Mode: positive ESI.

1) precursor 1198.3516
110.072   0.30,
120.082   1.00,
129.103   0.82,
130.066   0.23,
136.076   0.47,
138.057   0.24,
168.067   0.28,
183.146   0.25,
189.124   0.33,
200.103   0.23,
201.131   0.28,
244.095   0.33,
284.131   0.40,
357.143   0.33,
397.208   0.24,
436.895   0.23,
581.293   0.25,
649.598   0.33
No confident formula. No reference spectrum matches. RT 410 s.

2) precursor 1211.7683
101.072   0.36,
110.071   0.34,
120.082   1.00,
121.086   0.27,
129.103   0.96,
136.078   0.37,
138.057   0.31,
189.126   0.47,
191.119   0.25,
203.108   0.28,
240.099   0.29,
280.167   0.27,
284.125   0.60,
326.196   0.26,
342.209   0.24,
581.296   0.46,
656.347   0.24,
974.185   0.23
Small ions: 101.072 C4H9N2O+. No confident formula. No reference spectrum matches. RT 410 s.

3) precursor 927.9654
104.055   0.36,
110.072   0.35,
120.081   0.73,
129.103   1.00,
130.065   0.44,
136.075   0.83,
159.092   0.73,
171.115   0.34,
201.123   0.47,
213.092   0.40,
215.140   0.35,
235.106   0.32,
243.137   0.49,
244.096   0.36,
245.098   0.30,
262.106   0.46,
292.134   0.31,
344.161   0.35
Small ions: 130.065 C9H8N+. Commonly read as 130.065 (indole methylene), though other structures fit. No confident formula. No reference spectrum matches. RT 409 s.

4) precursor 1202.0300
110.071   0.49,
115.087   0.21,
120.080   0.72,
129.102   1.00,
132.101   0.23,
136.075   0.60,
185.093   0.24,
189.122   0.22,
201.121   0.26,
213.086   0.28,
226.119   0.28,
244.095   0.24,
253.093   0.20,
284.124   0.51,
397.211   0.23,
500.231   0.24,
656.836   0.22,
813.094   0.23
Small ions: 115.087 C5H11N2O+. No confident formula. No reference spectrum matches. RT 399 s.

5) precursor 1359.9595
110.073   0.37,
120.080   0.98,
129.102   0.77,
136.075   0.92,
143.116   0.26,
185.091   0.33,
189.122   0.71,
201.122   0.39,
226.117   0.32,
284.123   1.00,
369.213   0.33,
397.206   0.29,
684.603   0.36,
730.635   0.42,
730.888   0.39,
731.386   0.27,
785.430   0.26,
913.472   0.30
No confident formula. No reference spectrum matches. RT 399 s.

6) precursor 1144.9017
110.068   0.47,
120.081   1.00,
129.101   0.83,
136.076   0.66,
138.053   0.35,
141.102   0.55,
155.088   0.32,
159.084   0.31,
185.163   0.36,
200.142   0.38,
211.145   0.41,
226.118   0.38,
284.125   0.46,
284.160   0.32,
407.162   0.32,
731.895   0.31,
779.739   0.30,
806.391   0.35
Small ions: 136.076 C8H10NO+. Commonly read as 136.076 (tyrosine immonium), though other structures fit. No confident formula. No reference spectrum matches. RT 414 s.

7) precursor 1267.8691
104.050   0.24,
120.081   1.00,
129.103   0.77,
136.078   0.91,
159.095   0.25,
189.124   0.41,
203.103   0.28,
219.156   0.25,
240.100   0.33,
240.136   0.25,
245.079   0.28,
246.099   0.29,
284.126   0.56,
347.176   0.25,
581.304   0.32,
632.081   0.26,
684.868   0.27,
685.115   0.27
Best ion formula, uncertain: C66H115N12O12+. RT 412 s.
Peak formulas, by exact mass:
  104.050 C7H6N+
  189.124 C8H17N2O3+
  240.100 C15H14NO2+

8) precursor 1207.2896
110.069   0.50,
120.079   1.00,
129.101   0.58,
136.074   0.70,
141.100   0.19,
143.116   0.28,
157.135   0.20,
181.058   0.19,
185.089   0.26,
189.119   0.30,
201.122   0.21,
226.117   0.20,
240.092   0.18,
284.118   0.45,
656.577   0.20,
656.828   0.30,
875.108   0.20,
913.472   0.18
No confident formula. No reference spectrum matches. RT 397 s.

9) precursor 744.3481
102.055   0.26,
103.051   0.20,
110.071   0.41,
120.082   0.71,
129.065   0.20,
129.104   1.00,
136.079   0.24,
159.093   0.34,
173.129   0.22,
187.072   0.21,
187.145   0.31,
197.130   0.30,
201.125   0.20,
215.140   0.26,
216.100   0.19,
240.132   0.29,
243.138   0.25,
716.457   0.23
Small ions: 102.055 C4H8NO2+. No confident formula. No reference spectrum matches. RT 410 s.

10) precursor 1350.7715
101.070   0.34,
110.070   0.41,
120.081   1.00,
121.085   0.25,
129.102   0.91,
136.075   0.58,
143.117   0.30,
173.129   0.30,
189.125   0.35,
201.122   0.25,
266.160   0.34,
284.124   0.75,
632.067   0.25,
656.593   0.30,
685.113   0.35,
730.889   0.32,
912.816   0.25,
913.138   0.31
Small ions: 101.070 C4H9N2O+. No confident formula. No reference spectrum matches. RT 398 s.

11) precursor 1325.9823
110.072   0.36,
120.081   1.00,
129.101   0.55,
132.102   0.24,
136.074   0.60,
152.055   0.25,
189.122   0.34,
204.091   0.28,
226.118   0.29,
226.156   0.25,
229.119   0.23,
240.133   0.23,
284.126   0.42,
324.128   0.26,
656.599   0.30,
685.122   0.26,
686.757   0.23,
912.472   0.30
Small ions: 132.102 C6H14NO2+. No confident formula. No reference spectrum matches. RT 413 s.

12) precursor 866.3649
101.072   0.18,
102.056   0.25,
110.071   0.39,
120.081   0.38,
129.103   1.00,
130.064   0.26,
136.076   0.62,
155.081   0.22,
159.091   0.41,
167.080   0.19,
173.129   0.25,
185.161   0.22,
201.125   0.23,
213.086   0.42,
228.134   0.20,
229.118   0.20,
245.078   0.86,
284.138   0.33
Small ions: 136.076 C8H10NO+, 130.064 C9H8N+, 101.072 C4H9N2O+. Commonly read as 136.076 (tyrosine immonium), 130.064 (indole methylene), though other structures fit. No confident formula. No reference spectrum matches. RT 415 s.

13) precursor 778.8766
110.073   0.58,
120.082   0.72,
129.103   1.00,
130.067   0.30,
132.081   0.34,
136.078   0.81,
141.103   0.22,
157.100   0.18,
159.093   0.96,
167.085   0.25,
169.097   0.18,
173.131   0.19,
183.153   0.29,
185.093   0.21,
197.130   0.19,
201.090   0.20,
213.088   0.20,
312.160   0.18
Small ions: 157.100 C12H13+, 132.081 C9H10N+. No confident formula. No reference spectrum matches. RT 400 s.

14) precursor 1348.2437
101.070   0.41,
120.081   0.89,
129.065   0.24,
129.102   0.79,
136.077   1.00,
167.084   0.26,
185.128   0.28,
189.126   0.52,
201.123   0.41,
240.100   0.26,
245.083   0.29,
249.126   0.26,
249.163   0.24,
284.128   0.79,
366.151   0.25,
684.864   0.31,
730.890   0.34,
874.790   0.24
Small ions: 101.070 C4H9N2O+. No confident formula. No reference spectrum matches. RT 412 s.

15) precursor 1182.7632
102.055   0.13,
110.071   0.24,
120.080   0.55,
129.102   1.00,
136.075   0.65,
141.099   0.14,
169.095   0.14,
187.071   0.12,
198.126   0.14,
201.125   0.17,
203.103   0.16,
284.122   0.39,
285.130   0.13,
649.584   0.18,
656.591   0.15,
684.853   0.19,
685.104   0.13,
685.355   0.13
Small ions: 102.055 C4H8NO2+. No confident formula. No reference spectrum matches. RT 398 s.

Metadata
Organism: Homo sapiens
Mass spectrometer: maXis
Material: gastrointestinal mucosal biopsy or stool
Method: aqueous extract, maXis
Project: Human dataset
